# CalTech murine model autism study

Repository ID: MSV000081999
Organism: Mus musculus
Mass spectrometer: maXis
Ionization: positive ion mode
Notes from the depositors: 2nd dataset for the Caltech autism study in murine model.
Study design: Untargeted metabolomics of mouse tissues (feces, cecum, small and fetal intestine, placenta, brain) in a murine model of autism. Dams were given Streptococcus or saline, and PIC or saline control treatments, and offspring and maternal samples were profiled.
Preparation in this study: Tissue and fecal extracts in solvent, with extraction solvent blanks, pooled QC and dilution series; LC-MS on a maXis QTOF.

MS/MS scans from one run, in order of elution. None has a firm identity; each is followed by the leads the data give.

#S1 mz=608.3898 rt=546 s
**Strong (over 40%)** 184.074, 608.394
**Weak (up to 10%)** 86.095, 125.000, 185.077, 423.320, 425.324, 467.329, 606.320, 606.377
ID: A weak lead: PC 22:1;O, C30H58NO9P, [M+H]+. Estimated probability 0.57.

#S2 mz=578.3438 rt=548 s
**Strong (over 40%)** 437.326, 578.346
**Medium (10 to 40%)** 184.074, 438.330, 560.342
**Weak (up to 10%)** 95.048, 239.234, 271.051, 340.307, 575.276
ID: Best ion formula, uncertain: C28H53NO9P+. Class: Glycerophospholipids. Estimated probability 0.83.
Peak assignments: 578.346: C28H53NO9P+ precursor; 437.326: C26H45O5+; 271.051: C15H12O3P+; 95.048: C6H7O+

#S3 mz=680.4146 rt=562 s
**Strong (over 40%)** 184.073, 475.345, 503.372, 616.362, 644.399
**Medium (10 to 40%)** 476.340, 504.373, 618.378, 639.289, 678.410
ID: No confident match or formula.

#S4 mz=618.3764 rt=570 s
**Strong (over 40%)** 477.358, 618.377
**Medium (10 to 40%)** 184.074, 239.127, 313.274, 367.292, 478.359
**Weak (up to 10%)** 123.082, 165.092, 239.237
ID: Mass differences fit C2H8NO4P to 477.358.

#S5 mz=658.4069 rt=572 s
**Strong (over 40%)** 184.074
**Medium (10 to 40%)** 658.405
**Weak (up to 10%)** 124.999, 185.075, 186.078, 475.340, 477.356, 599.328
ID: Best ion formula, uncertain: C32H62NNaO9P+. Another ion of the same compound would help confirm this. Estimated probability 0.73.

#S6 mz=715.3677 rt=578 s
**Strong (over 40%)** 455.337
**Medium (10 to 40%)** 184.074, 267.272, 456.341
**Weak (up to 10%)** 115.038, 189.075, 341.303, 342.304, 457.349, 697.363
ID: A weak lead: PI 23:1;O2, C32H59O15P, [M+H]+. Estimated probability 0.72.
Peak assignments: 457.349: C26H49O6+; 455.337: C26H47O6+; 341.303: C21H41O3+; 189.075: C8H13O5+; 115.038: C5H7O3+

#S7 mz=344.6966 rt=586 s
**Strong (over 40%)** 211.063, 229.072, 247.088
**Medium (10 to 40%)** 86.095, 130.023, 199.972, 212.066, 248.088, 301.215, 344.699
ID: Not annotated.

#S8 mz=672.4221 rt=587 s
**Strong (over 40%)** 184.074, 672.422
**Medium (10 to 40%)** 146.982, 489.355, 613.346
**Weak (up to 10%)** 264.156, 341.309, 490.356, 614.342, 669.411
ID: Best ion formula, uncertain: C33H64NNaO9P+. Estimated probability 0.75.
Peak assignments: 672.422: C33H64NNaO9P+ precursor; 614.342: C29H54NNaO9P+; 613.346: C30H55NaO9P+; 264.156: C13H23NNaO3+; 146.982: C2H5NaO4P+

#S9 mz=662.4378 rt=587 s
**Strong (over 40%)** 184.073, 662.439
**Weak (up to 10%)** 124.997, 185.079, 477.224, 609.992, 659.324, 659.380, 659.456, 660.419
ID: A weak lead: PS O-28:2, C34H64NO9P, [M+H]+. Estimated probability 0.69.
Peak assignments: 662.439: C34H65NO9P+ precursor; 184.073: C5H15NO4P+

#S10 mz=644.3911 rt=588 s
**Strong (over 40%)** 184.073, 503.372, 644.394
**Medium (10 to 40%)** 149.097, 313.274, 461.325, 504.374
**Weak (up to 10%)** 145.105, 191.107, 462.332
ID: Best ion formula, uncertain: C33H59NO9P+. Class: Glycerophospholipids. Estimated probability 0.57.
Peak assignments: 644.394: C33H59NO9P+ precursor; 503.372: C31H51O5+; 461.325: C28H45O5+; 313.274: C19H37O3+; 191.107: C12H15O2+; 184.073: C5H15NO4P+

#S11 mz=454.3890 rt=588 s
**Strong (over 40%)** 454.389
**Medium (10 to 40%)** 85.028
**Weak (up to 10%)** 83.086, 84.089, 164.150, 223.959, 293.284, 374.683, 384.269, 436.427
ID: Best ion formula, uncertain: C27H52NO4+.

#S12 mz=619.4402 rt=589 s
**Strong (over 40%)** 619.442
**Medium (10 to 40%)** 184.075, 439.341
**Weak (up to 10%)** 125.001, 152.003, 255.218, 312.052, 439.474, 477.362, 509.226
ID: Unassigned.

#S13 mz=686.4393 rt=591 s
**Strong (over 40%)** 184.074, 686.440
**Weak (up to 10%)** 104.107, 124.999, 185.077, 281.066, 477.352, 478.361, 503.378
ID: Ion C36H65NO9P+, likely [M+H]+ of C36H64NO9P; structure open. Class: Glycerophospholipids. Estimated probability 0.81.
Peak assignments: 686.440: C36H65NO9P+ precursor; 124.999: C2H6O4P+

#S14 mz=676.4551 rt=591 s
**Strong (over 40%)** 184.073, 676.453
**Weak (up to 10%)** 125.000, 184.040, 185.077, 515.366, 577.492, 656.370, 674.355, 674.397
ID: Ion C35H67NO9P+, likely [M+H]+ of C35H66NO9P; structure open. Class: Glycerophospholipids. Estimated probability 0.79.
Peak assignments: 676.453: C35H67NO9P+ precursor; 184.073: C5H15NO4P+

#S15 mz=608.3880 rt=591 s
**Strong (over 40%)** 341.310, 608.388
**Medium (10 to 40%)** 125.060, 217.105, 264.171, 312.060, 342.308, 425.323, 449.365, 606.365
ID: Best ion formula, uncertain: C30H59NO9P+. A better scan would help confirm this.

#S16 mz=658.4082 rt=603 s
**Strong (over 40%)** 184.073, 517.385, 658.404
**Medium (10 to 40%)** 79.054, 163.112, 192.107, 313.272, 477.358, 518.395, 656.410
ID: Best ion formula, uncertain: C34H61NO9P+. Estimated probability 0.75.
Peak assignments: 658.404: C34H61NO9P+ precursor; 518.395: C28H57NO5P+; 517.385: C32H53O5+; 477.358: C29H49O5+; 313.272: C19H37O3+; 184.073: C5H15NO4P+; 163.112: C11H15O+; 79.054: C6H7+

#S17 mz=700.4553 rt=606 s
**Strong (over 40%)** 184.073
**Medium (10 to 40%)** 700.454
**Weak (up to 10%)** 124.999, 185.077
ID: Best ion formula, uncertain: C35H68NNaO9P+. Another ion of the same compound would help confirm this. Estimated probability 0.57.

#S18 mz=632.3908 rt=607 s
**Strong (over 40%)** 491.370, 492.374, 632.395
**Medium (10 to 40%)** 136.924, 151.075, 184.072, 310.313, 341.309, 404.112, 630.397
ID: Best ion formula, uncertain: C32H59NO9P+. Estimated probability 0.58.
Peak assignments: 632.395: C32H59NO9P+ precursor; 491.370: C30H51O5+; 184.072: C5H15NO4P+; 151.075: C9H11O2+

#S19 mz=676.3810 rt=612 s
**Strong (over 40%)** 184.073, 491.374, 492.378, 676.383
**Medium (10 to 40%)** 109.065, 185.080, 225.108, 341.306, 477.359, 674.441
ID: A weak lead: PS 27:2;O2, C33H60NO12P, [M+H-H2O]+. Estimated probability 0.58.
Peak assignments: 676.383: C33H59NO11P+ precursor; 491.374: C30H51O5+; 341.306: C21H41O3+; 185.080: C9H13O4+; 184.073: C5H15NO4P+; 109.065: C7H9O+

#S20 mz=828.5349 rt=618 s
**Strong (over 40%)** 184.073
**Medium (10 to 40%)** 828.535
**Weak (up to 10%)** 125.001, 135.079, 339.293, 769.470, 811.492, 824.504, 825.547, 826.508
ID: Ion C44H79NO11P+, likely [M+H]+ of C44H78NO11P; structure open. Class: Glycerophospholipids. Estimated probability 0.71.
Candidates for C44H78NO11P [M+H]+, with the chance of each: CCCCCC=CCC1C(=CC2OC2CCCC(=O)OC(COC(=O)CCCCCCCCCCCCCCC)COP(=O)([O-])OCC[N+](C)(C)C)C(=O)CC1O (0.22); CCCCCCC=CCCCCCCCC(=O)OCC(COP(=O)([O-])OCC[N+](C)(C)C)OC(=O)CCCC=CCC1C(=O)CC(O)C1C=CC(O)CCCCC (0.03); other (0.75)
Peak assignments: 828.535: C44H79NO11P+ precursor; 184.073: C5H15NO4P+

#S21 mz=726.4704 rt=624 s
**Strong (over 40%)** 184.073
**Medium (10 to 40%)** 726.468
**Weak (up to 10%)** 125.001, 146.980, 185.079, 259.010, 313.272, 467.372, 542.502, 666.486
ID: Best ion formula, uncertain: C39H69NO9P+. Class: Glycerophospholipids. Estimated probability 0.75.
Peak assignments: 726.468: C39H69NO9P+ precursor; 467.372: C28H51O5+; 184.073: C5H15NO4P+

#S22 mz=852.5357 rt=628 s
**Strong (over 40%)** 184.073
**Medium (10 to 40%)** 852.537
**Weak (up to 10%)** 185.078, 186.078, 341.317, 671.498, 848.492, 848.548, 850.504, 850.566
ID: Ion C46H79NO11P+, likely [M+H]+ of C46H78NO11P; structure open. Class: Glycerophospholipids. Estimated probability 0.75.
Peak assignments: 852.537: C46H79NO11P+ precursor; 341.317: C25H41+; 184.073: C5H15NO4P+

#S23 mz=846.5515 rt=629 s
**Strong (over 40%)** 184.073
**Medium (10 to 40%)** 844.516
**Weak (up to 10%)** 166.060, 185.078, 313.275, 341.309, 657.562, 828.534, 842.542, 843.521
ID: Ion C44H81NO12P+, likely [M+H]+ of C44H80NO12P; structure open. Estimated probability 0.71.
Peak assignments: 828.534: C44H79NO11P+; 184.073: C5H15NO4P+

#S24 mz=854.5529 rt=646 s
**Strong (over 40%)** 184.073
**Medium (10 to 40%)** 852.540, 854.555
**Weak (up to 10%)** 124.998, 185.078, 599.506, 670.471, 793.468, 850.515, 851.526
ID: Best ion formula, uncertain: C46H81NO11P+. Estimated probability 0.72.
Peak assignments: 854.555: C46H81NO11P+ precursor; 599.506: C39H67O4+; 184.073: C5H15NO4P+

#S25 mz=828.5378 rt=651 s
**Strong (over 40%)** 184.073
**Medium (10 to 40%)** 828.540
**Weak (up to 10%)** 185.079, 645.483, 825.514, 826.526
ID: Best ion formula, uncertain: C44H79NO11P+. Class: Glycerophospholipids. Estimated probability 0.76.
Peak assignments: 828.540: C44H79NO11P+ precursor; 184.073: C5H15NO4P+

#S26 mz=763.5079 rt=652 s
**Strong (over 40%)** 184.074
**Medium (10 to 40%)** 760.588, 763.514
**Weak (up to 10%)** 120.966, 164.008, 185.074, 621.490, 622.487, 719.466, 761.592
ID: The ion is C43H73NO8P+. Class: Glycerophospholipids. The selected precursor is its M+1 isotope peak. Estimated probability 0.94.

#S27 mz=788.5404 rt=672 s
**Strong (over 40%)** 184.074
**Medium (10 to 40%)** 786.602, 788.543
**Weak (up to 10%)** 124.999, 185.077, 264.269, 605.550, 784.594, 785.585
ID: Probably PS 36:2, C42H78NO10P, as [M+H]+. Estimated probability 0.83.

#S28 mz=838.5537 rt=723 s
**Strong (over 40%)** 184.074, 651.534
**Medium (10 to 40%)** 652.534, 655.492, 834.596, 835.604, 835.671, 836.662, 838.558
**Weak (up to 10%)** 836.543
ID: Probably PC 38:6;O2, C46H80NO10P, as [M+H]+. Estimated probability 0.75.
Peak assignments: 838.558: C46H81NO10P+ precursor; 184.074: C5H15NO4P+

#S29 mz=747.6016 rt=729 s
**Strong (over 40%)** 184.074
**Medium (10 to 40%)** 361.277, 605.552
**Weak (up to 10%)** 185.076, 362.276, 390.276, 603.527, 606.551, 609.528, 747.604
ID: Tentative formulas, best first: C41H84N2O7P+ (86% of fragment height).

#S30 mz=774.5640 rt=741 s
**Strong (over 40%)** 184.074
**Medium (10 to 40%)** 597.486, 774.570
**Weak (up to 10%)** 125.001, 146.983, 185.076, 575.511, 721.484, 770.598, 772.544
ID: Ion C42H81NO9P+, likely [M+H]+ of C42H80NO9P; structure open. Estimated probability 0.91.
Peak assignments: 774.570: C42H81NO9P+ precursor; 146.983: C4H4O4P+
